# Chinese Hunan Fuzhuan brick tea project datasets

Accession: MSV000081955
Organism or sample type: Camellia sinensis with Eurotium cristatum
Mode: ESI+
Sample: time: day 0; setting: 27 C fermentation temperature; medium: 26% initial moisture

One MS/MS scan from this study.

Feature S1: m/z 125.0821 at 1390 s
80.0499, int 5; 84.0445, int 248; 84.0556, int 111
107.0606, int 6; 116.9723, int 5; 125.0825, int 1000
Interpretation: The ion is C5H9N4+. This scan alone may not settle the call.
